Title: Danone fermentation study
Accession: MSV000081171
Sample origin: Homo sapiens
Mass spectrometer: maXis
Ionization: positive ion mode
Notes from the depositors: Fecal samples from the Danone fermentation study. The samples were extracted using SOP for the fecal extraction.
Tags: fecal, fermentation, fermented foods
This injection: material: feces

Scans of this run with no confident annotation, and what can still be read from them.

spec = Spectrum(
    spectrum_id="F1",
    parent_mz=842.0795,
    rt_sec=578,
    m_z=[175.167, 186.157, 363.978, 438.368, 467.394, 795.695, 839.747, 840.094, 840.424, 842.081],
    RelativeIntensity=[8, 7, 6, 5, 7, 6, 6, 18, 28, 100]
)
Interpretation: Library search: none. Formula: undetermined.

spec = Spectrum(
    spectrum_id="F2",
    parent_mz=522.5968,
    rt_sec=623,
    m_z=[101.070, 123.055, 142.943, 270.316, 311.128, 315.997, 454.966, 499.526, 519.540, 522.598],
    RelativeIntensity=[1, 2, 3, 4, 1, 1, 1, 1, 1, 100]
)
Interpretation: Best ion formula, uncertain: C36H76N+.

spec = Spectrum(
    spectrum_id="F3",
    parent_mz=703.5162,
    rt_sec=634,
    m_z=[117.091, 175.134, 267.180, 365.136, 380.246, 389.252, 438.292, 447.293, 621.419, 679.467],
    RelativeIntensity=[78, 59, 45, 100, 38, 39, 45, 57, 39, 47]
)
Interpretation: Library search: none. Formula: undetermined.

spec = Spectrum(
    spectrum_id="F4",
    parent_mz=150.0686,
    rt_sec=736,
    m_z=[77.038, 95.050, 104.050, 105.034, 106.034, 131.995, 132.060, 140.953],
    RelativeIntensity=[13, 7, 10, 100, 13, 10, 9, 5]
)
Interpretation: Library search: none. Formula: undetermined. By mass alone: 95.050 C6H7O+.

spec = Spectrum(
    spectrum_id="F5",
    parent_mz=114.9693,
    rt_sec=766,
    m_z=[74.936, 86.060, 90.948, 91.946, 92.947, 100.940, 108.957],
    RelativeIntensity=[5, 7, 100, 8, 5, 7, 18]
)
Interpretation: Reads as inorganic or metal-containing ion.
